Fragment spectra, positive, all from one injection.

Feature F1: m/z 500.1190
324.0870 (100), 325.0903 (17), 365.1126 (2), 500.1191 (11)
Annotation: C19H27NNaO11S+; most likely C19H27NO11S as [M+Na]+. No structure assigned. This ion alone may not settle the call. Retention time: 2.7 min.
Peaks:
  324.0870 = C13H19NNaO5S+
  500.1191 = precursor

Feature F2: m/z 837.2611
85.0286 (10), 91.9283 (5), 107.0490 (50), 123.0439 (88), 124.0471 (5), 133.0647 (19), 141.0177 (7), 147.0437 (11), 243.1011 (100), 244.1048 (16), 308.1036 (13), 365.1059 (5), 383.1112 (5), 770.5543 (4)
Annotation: Ion formula probably C42H45O18+. Retention time: 2.7 min.
Peaks:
  85.0286 = C4H5O2+
  107.0490 = C7H7O+
  123.0439 = C7H7O2+
  133.0647 = C9H9O+
  141.0177 = C6H5O4+
  147.0437 = C9H7O2+
  243.1011 = C15H15O3+
  308.1036 = C19H16O4+•
  383.1112 = C21H19O7+

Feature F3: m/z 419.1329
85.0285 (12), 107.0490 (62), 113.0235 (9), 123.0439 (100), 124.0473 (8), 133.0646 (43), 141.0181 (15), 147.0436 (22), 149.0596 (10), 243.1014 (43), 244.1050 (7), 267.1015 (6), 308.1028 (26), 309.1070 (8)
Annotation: C21H23O9+; most likely C21H22O9 as [M+H]+. No structure assigned. Retention time: 2.7 min.
Peaks:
  85.0285 = C4H5O2+
  107.0490 = C7H7O+
  113.0235 = C5H5O3+
  123.0439 = C7H7O2+
  133.0646 = C9H9O+
  141.0181 = C6H5O4+
  147.0436 = C9H7O2+
  149.0596 = C9H9O2+
  243.1014 = C15H15O3+
  267.1015 = C17H15O3+
Candidates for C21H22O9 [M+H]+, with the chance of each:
  Equol 7-O-glucuronide, O=C(O)C1OC(Oc2ccc3c(c2)OCC(c2ccc(O)cc2)C3)C(O)C(O)C1O 0.48
  Equol 4'-O-glucuronide, O=C(O)C1OC(Oc2ccc(C3COc4cc(O)ccc4C3)cc2)C(O)C(O)C1O 0.11
  not listed 0.41

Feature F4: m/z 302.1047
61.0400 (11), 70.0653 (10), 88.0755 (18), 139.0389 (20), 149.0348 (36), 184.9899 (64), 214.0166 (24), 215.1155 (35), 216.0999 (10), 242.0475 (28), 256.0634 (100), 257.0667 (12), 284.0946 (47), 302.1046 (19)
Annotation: Likely 4-[3-hydroxypropyl(propyl)sulfamoyl]benzoic acid, CCCN(CCCO)S(=O)(=O)c1ccc(C(=O)O)cc1 (C13H19NO5S, [M+H]+). Class: Benzene and substituted derivatives. Retention time: 2.7 min.
Peaks:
  70.0653 = C4H8N+
  88.0755 = C4H10NO+
  139.0389 = C7H7O3+
  184.9899 = C7H5O4S+ (piece *S(=O)(=O)c1ccc(C(=O)O)cc1)
  214.0166 = C8H8NO4S+ (C5H12O lost)
  242.0475 = C10H12NO4S+ (piece *N(CCC)S(=O)(=O)c1ccc(C(=O)O)cc1)
  256.0634 = C11H14NO4S+ (C2H6O lost)
  284.0946 = C13H18NO4S+ (H2O lost)
  302.1046 = precursor
Candidates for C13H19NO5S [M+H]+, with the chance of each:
  4-[3-hydroxypropyl(propyl)sulfamoyl]benzoic acid, CCCN(CCCO)S(=O)(=O)c1ccc(C(=O)O)cc1 0.75
  not listed 0.25

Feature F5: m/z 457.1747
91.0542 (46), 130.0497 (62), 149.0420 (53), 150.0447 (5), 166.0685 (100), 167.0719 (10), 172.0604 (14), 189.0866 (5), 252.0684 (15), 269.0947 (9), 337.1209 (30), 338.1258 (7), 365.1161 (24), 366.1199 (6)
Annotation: Ion formula probably C19H29N4O7S+. This ion alone may not settle the call. Retention time: 2.6 min.
Peaks:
  91.0542 = C7H7+
  130.0497 = C5H8NO3+
  149.0420 = C9H9S+
  166.0685 = C9H12NS+
  172.0604 = C7H10NO4+
  189.0866 = C7H13N2O4+
  252.0684 = C12H14NO3S+
  269.0947 = C12H17N2O3S+
  337.1209 = C16H21N2O4S+
  365.1161 = C17H21N2O5S+ (C2H8N2O2 lost)

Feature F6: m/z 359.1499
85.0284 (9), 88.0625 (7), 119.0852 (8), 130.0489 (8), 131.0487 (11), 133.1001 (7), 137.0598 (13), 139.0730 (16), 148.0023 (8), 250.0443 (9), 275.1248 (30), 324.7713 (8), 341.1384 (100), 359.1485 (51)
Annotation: Mass differences fit H2O to 341.1384. Small ions: 137.0598 C8H9O2+, 119.0852 C9H11+, 85.0284 C4H5O2+. Formula: undetermined. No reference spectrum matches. Retention time: 2.5 min.

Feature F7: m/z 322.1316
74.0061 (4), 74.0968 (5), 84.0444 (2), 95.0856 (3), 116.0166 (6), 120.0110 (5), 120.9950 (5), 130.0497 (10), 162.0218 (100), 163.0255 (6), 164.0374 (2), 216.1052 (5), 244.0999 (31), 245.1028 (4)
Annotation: Ion formula probably C13H24NO6S+. Retention time: 2.7 min.
Peaks:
  74.0968 = C4H12N+
  116.0166 = C4H6NOS+
  120.0110 = C3H6NO2S+
  120.9950 = C3H5O3S+
  130.0497 = C5H8NO3+
  162.0218 = C5H8NO3S+
  216.1052 = C10H18NO2S+
  244.0999 = C11H18NO3S+ (C2H6O3 lost)

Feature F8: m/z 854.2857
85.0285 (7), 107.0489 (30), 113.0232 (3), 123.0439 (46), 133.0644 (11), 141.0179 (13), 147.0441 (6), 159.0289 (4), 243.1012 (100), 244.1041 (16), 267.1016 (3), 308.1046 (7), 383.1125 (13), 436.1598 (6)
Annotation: C42H48NO18+; most likely C21H22O9 as [2M+NH4]+. No structure assigned. This ion alone may not settle the call. Retention time: 2.7 min.
Peaks:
  85.0285 = C4H5O2+
  107.0489 = C7H7O+
  123.0439 = C7H7O2+
  133.0644 = C9H9O+
  141.0179 = C6H5O4+
  147.0441 = C9H7O2+
  243.1012 = C15H15O3+
  383.1125 = C21H19O7+
  436.1598 = C21H26NO9+

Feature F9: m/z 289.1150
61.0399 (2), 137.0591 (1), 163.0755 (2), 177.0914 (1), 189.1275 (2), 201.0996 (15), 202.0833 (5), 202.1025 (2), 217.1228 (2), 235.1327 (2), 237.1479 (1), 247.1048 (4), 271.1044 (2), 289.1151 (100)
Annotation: C13H18N2NaO4+; most likely C13H18N2O4 as [M+Na]+. No structure assigned. Class: Carboxylic acids and derivatives. This ion alone may not settle the call. Retention time: 2.4 min.
Peaks:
  137.0591 = C8H9O2+
  163.0755 = C10H11O2+
  177.0914 = C11H13O2+
  201.0996 = C10H14N2NaO+ (C3H4O3 lost)
  202.0833 = C10H13NNaO2+ (C3H5NO2 lost)
  247.1048 = C11H16N2NaO3+ (C2H2O lost)
  271.1044 = C13H16N2NaO3+ (H2O lost)
  289.1151 = precursor

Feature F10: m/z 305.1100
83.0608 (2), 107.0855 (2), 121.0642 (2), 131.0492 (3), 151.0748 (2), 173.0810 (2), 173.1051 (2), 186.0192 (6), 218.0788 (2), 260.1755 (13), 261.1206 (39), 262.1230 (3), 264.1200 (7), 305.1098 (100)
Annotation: Ion formula probably C13H18N2NaO5+. A better scan would help confirm this. Retention time: 2.5 min.
Peaks:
  83.0608 = C4H7N2+
  107.0855 = C8H11+
  121.0642 = C8H9O+
  131.0492 = C9H7O+
  151.0748 = C9H11O2+
  173.0810 = C8H13O4+
  173.1051 = C9H14N2Na+
  218.0788 = C10H13NNaO3+ (C3H5NO2 lost)
  261.1206 = C12H18N2NaO3+ (CO2 lost)
  305.1098 = precursor

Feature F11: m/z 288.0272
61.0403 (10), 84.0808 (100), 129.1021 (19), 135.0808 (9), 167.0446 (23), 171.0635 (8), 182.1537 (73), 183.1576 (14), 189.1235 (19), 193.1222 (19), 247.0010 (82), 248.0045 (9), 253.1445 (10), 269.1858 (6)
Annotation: Small ions: 135.0808 C9H11O+, 84.0808 C5H10N+. Formula: undetermined. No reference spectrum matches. Retention time: 2.6 min.

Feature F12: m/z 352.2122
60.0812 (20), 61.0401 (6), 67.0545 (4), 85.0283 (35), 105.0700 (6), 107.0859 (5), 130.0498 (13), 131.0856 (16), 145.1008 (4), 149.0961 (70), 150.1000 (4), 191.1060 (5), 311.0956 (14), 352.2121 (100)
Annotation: Ion formula probably C19H30NO5+. A better scan would help confirm this. Retention time: 2.5 min.
Peaks:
  60.0812 = C3H10N+
  67.0545 = C5H7+
  85.0283 = C4H5O2+
  105.0700 = C8H9+
  107.0859 = C8H11+
  130.0498 = C5H8NO3+
  131.0856 = C10H11+
  145.1008 = C11H13+
  149.0961 = C10H13O+
  191.1060 = C12H15O2+
  352.2121 = precursor

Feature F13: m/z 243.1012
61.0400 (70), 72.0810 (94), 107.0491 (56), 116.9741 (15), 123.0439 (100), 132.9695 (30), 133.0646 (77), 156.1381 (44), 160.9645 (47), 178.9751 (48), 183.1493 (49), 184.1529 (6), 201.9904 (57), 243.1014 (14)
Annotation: C15H15O3+; most likely C15H14O3 as [M+H]+. No structure assigned. Some main peaks are unassigned, so the spectrum may be mixed. Retention time: 2.8 min.

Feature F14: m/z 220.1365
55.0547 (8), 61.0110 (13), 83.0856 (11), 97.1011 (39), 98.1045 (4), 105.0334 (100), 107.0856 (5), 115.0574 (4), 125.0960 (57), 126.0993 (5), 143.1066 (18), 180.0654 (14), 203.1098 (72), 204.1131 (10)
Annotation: Ion formula probably C10H22NO2S+. Retention time: 2.7 min.
Peaks:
  55.0547 = C4H7+
  61.0110 = C2H5S+
  83.0856 = C6H11+
  97.1011 = C7H13+
  107.0856 = C8H11+
  115.0574 = C6H11S+
  125.0960 = C8H13O+ (C2H9NOS lost)
  143.1066 = C8H15O2+ (C2H7NS lost)
  203.1098 = C10H19O2S+ (NH3 lost)
Candidates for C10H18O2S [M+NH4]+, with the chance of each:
  O=C(CC1CCCCC1)OCCS (in silico) 0.11
  not listed 0.89

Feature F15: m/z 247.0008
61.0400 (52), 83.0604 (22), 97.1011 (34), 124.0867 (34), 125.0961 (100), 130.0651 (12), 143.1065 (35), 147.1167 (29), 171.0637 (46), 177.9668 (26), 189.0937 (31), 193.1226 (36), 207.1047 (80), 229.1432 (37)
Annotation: Formula: undetermined. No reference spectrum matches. Retention time: 2.7 min.

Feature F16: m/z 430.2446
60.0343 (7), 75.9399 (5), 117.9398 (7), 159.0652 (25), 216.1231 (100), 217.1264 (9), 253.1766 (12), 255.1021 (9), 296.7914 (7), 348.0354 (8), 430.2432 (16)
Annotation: [M+H]+ of C21H35NO8; best candidate, uncertain: COC(=O)CCC(=O)OCCN1C(C)(C)CC(OC(=O)CCC(=O)OC)CC1(C)C. A better scan would help confirm this. Retention time: 2.6 min.
Peaks:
  159.0652 = C7H11O4+
  216.1231 = C10H18NO4+
  430.2432 = precursor
Candidates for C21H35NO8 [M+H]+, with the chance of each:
  COC(=O)CCC(=O)OCCN1C(C)(C)CC(OC(=O)CCC(=O)OC)CC1(C)C 0.63
  not listed 0.37

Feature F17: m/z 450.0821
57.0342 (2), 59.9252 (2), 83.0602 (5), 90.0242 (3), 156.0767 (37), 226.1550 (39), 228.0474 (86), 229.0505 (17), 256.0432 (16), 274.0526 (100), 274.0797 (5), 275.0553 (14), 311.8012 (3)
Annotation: Small ions: 156.0767 C6H10N3O2+. Tentative formulas, best first: C15H22N3O9P2+ (88% of fragment height). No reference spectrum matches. Retention time: 2.7 min.

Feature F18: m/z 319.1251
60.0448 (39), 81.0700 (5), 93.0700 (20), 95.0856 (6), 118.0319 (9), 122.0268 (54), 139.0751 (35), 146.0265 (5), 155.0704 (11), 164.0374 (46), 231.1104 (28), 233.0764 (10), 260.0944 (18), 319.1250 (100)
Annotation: Ion formula probably C14H20N2NaO5+. This ion alone may not settle the call. Retention time: 2.7 min.
Peaks:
  60.0448 = C2H6NO+
  81.0700 = C6H9+
  93.0700 = C7H9+
  95.0856 = C7H11+
  139.0751 = C8H11O2+
  155.0704 = C8H11O3+
  231.1104 = C11H16N2NaO2+ (C3H4O3 lost)
  319.1250 = precursor

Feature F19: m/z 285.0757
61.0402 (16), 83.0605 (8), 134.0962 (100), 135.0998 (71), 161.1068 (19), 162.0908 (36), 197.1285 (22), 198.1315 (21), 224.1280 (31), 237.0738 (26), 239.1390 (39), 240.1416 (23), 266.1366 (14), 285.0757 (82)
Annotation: Small ions: 134.0962 C9H12N+, 83.0605 C4H7N2+. Formula: undetermined. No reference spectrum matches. Retention time: 2.5 min.

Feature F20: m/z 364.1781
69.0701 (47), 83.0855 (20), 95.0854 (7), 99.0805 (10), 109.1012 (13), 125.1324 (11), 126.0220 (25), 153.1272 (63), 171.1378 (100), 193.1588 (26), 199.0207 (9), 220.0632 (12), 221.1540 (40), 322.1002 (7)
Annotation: C16H30NO6S+; most likely C16H29NO6S as [M+H]+. No structure assigned. A better scan would help confirm this. Retention time: 2.6 min.
Peaks:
  69.0701 = C5H9+
  83.0855 = C6H11+
  95.0854 = C7H11+
  99.0805 = C6H11O+
  109.1012 = C8H13+
  125.1324 = C9H17+
  126.0220 = C2H8NO3S+
  153.1272 = C10H17O+
  171.1378 = C10H19O2+
  193.1588 = C13H21O+
  199.0207 = C12H7OS+
  220.0632 = C8H14NO4S+
  221.1540 = C14H21O2+
Candidates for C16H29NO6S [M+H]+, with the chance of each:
  CCCCCC(=O)CCC(=O)CCCCC(=O)NCCS(=O)(=O)O (in silico) 0.12
  CCCCCC(=O)CCCC(=O)CCCC(=O)NCCS(=O)(=O)O (in silico) 0.03
  not listed 0.85

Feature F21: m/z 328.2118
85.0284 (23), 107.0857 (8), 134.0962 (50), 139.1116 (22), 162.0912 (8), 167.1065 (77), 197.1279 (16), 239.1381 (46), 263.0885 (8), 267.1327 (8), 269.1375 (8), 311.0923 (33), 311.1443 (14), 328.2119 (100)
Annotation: Composition C17H30NO5+; not identified further. Class: Fatty Acyls. A better scan would help confirm this. Retention time: 2.5 min.
Peaks:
  85.0284 = C4H5O2+
  107.0857 = C8H11+
  134.0962 = C9H12N+
  139.1116 = C9H15O+
  162.0912 = C10H12NO+
  167.1065 = C10H15O2+
  269.1375 = C14H21O5+ (C3H9N lost)
  328.2119 = precursor

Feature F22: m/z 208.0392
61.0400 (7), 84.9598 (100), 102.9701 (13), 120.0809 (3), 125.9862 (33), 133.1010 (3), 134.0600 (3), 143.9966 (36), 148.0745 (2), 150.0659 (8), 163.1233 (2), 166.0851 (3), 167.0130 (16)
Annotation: Probably not a sample metabolite as such: calcium adduct ion, CaC7H10N3O2+. Retention time: 2.4 min.

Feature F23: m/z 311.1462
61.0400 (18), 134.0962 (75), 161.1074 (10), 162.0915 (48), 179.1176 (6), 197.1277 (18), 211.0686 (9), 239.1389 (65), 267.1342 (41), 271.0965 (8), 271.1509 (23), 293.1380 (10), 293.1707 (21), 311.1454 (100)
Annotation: Composition C14H24NaO6+; not identified further. A better scan would help confirm this. Some main peaks are unassigned, so the spectrum may be mixed. Retention time: 2.5 min.

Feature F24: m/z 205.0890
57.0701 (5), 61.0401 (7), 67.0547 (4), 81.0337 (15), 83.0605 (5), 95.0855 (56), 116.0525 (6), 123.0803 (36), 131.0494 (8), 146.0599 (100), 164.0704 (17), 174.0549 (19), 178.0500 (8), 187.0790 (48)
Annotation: Ion formula probably C9H17O3S+. The call may need more than this one scan. Retention time: 2.6 min.
Peaks:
  57.0701 = C4H9+
  67.0547 = C5H7+
  81.0337 = C5H5O+
  95.0855 = C7H11+
  123.0803 = C8H11O+ (CH6O2S lost)
  187.0790 = C9H15O2S+ (H2O lost)

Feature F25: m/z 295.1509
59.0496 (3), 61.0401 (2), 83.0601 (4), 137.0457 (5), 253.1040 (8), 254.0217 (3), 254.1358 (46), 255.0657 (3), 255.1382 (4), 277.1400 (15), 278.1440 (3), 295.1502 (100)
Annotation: Mass differences fit H2O to 277.1400, C3H6 to 253.1040. Small ions: 137.0457 C5H5N4O+, 83.0601 C4H7N2+, 59.0496 C3H7O+. Formula: undetermined. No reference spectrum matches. Retention time: 2.4 min.

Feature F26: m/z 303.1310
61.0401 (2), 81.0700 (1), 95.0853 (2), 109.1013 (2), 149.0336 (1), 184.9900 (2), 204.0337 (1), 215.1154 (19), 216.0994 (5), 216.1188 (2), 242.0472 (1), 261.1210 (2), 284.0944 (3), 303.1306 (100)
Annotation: Ion formula probably C14H20N2NaO4+. Retention time: 2.8 min.
Peaks:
  81.0700 = C6H9+
  95.0853 = C7H11+
  109.1013 = C8H13+
  149.0336 = C7H5N2O2+
  215.1154 = C11H16N2NaO+ (C3H4O3 lost)
  216.0994 = C11H15NNaO2+ (C3H5NO2 lost)
  261.1210 = C12H18N2NaO3+ (C2H2O lost)
  303.1306 = precursor

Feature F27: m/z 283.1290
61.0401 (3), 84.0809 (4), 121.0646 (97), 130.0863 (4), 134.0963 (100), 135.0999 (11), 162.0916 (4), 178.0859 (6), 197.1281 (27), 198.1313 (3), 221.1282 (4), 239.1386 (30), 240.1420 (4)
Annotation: Ion formula probably C13H19N2O5+. This ion alone may not settle the call. Retention time: 2.5 min.
Peaks:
  84.0809 = C5H10N+
  121.0646 = C8H9O+
  134.0963 = C9H12N+
  162.0916 = C10H12NO+
  178.0859 = C10H12NO2+
  197.1281 = C10H17N2O2+ (C3H2O3 lost)
  239.1386 = C12H19N2O3+ (CO2 lost)

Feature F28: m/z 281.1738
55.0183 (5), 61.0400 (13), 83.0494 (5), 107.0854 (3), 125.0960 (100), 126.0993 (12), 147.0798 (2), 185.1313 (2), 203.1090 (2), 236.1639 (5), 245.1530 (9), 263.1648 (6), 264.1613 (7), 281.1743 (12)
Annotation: Ion formula probably C16H25O4+. Retention time: 2.7 min.
Peaks:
  55.0183 = C3H3O+
  83.0494 = C5H7O+
  125.0960 = C8H13O+
  245.1530 = C16H21O2+ (2 H2O lost)
  263.1648 = C16H23O3+ (H2O lost)
  281.1743 = precursor

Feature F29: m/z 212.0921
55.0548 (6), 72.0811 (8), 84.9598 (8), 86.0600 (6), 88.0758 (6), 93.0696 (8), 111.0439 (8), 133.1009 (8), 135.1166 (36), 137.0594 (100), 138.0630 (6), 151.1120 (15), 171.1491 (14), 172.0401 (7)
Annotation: Ion formula probably C10H14NO4+. Retention time: 2.8 min.
Peaks:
  55.0548 = C4H7+
  72.0811 = C4H10N+
  86.0600 = C4H8NO+
  88.0758 = C4H10NO+
  93.0696 = C7H9+
  111.0439 = C6H7O2+
  137.0594 = C8H9O2+ (C2H5NO2 lost)

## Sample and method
Organism or sample type: Rattus norvegicus
Instrument: Q Exactive
Preparation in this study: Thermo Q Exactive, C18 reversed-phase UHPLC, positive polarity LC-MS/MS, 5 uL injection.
Method: C18 RP-UHPLC, Q Exactive, positive mode
Material: urine
